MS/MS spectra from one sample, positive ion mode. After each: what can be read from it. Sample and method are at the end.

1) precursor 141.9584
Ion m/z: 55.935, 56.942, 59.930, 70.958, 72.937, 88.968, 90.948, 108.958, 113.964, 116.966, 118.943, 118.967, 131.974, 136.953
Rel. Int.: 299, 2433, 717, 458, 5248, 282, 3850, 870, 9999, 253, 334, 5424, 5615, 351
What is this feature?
Likely inorganic or metal-containing ion. RT = 1093 s

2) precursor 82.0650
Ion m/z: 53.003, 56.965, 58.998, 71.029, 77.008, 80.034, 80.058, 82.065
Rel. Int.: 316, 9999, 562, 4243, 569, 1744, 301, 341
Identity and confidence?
Tentative composition C5H8N+. The call may need more than this one scan. Much of the strong signal is not assigned to this ion. RT = 1089 s

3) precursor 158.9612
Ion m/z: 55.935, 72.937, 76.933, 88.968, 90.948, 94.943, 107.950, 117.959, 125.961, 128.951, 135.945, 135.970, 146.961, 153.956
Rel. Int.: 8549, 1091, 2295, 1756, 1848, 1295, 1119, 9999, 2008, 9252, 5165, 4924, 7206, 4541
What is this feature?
Likely inorganic or metal-containing ion. RT = 1088 s

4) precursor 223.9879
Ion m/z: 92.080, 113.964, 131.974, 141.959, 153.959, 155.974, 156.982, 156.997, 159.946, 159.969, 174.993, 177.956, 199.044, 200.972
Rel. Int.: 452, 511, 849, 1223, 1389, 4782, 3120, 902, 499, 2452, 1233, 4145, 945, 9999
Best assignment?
Likely inorganic or metal-containing ion. RT = 1089 s

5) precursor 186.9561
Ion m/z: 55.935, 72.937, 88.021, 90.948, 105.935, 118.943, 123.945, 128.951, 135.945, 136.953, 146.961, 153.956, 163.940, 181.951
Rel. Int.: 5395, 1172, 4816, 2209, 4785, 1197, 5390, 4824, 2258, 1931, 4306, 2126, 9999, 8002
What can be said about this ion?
Likely inorganic or metal-containing ion. RT = 1088 s

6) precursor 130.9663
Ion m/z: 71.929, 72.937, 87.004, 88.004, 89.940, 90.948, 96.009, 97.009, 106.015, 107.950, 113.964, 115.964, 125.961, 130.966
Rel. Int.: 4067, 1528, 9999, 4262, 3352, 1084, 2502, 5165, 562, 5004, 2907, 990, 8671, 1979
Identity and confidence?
Likely iron adduct ion: FeC2H5NO2+. RT = 1088 s

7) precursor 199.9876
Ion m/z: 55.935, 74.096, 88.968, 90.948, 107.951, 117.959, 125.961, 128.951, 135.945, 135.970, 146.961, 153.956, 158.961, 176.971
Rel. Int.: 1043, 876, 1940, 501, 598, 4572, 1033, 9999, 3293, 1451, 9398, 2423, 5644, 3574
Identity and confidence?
Likely inorganic or metal-containing ion. RT = 1088 s

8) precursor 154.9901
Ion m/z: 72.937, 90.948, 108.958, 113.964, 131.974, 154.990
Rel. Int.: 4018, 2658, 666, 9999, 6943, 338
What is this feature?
Likely inorganic or metal-containing ion. RT = 1079 s

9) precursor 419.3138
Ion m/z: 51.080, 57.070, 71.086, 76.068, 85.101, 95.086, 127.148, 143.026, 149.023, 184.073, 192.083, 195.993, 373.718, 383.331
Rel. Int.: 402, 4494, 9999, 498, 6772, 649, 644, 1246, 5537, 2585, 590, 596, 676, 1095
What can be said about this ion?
C26H43O4+; most likely C26H42O4 as [M+H]+. No structure assigned. Class: Benzene and substituted derivatives. RT = 1092 s.
Chance of each structure for C26H42O4 [M+H]+: Diisononyl phthalate, CC(C)CCCCCCOC(=O)c1ccccc1C(=O)OCCCCCCC(C)C 0.30; Bis(3,5,5-trimethylhexyl) phthalate, CC(CCOC(=O)c1ccccc1C(=O)OCCC(C)CC(C)(C)C)CC(C)(C)C 0.05; bis(2,4-dimethylheptyl) benzene-1,2-dicarboxylate, CCCC(C)CC(C)COC(=O)c1ccccc1C(=O)OCC(C)CC(C)CCC 0.03; something else 0.62
Peak formulas, by exact mass: 57.070 C4H9+; 71.086 C5H11+; 85.101 C6H13+; 95.086 C7H11+; 127.148 C9H19+; 149.023 C8H5O3+; 184.073 C9H12O4+•

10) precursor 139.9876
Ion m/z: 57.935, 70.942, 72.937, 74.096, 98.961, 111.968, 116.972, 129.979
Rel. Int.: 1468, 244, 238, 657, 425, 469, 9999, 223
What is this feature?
Likely inorganic or metal-containing ion. RT = 1093 s

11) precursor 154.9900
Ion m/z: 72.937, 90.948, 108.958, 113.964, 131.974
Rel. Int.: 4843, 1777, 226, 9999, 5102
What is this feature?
Likely inorganic or metal-containing ion. RT = 1093 s

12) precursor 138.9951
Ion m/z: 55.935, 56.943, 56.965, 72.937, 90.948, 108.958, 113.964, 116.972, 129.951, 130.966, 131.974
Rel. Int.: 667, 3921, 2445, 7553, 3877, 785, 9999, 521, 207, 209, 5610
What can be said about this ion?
Likely inorganic or metal-containing ion. RT = 1087 s

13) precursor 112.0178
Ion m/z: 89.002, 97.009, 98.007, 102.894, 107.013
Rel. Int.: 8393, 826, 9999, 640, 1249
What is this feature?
Likely inorganic or metal-containing ion. This scan alone may not settle the call. RT = 1077 s

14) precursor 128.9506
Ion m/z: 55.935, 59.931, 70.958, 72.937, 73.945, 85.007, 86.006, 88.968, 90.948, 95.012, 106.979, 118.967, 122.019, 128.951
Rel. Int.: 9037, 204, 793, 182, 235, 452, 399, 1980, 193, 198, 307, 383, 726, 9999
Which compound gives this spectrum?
Likely inorganic or metal-containing ion. RT = 1085 s

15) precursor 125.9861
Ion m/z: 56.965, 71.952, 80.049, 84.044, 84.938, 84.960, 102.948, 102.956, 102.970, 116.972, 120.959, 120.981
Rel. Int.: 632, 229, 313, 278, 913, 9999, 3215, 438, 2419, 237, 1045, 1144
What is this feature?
Likely inorganic or metal-containing ion. RT = 1094 s

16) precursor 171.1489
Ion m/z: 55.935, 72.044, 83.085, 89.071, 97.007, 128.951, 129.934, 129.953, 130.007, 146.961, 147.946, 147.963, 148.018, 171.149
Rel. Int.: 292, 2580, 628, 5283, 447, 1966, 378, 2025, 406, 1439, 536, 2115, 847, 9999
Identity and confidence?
C9H19N2O+; most likely C9H18N2O as [M+H]+. No structure assigned. RT = 1089 s

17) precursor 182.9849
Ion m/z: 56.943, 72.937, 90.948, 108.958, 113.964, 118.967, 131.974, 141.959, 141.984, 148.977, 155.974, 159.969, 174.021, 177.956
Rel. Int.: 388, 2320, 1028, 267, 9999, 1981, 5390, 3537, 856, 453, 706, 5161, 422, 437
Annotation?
Likely inorganic or metal-containing ion. RT = 1094 s

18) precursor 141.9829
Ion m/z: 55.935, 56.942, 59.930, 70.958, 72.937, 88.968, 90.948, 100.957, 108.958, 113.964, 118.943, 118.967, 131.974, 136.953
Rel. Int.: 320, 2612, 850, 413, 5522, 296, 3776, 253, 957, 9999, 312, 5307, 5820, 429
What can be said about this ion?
Likely inorganic or metal-containing ion. RT = 1093 s

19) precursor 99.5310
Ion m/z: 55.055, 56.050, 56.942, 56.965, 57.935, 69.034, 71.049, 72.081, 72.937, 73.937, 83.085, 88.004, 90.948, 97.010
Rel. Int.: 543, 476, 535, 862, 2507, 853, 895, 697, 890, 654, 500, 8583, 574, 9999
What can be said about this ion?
Formula: undetermined. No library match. RT = 1087 s

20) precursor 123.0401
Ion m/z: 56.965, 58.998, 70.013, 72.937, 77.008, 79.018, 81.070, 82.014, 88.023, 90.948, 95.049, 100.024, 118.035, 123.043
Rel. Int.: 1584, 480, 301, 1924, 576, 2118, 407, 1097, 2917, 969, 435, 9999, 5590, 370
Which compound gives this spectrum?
Likely magnesium adduct ion: MgC4H7N2O+. This scan alone may not settle the call. RT = 1090 s

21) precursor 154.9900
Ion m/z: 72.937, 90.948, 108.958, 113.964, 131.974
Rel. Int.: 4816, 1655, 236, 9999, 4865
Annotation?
Likely inorganic or metal-containing ion. RT = 1087 s

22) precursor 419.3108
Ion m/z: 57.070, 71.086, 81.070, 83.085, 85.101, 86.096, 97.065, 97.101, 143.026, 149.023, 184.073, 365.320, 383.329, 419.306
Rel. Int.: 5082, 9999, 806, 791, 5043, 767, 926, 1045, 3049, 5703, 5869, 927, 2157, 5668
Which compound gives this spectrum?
By mass alone: 97.101 C7H13+, 97.065 C6H9O+, 86.096 C5H12N+, 85.101 C6H13+, 83.085 C6H11+, 81.070 C6H9+, 71.086 C5H11+, 57.070 C4H9+. Formula: undetermined. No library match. RT = 1085 s

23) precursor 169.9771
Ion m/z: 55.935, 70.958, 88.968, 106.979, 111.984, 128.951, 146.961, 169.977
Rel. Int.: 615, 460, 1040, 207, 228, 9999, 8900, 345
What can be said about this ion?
Likely inorganic or metal-containing ion. RT = 1092 s

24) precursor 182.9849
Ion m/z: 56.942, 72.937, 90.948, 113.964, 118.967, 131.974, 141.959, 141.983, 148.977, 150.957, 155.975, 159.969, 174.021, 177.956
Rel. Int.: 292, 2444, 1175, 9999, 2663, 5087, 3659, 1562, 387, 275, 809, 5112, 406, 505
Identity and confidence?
Likely inorganic or metal-containing ion. RT = 1087 s

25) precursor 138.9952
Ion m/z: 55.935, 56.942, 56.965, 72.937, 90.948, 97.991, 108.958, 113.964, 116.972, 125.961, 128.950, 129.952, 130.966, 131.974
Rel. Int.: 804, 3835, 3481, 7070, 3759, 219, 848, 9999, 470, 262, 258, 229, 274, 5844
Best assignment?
Likely inorganic or metal-containing ion. RT = 1094 s

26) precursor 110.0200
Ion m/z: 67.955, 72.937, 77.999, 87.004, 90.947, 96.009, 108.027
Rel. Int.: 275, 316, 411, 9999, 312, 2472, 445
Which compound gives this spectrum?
Likely magnesium adduct ion: MgC2H4N3O+. RT = 1079 s

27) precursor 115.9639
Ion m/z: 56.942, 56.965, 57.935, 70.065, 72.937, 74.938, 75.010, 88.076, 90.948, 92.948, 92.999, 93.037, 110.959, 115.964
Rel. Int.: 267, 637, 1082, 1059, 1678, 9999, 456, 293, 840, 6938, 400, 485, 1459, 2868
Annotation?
Likely inorganic or metal-containing ion. RT = 1091 s

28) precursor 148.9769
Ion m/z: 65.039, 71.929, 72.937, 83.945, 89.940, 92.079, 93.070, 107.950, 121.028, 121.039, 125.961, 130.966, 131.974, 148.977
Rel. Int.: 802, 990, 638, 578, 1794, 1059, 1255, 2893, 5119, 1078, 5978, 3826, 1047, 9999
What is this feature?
Likely iron adduct ion: FeC2H7NO3+. RT = 1084 s

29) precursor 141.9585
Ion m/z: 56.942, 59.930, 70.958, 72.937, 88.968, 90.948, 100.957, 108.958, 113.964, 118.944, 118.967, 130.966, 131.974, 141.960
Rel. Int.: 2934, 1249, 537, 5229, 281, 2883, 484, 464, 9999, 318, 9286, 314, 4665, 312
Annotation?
Likely inorganic or metal-containing ion. RT = 1086 s

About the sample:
Sample origin: Homo sapiens
Preparation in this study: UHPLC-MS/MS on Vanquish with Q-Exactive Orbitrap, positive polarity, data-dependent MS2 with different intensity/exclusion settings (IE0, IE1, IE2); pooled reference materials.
Material: saliva
Method: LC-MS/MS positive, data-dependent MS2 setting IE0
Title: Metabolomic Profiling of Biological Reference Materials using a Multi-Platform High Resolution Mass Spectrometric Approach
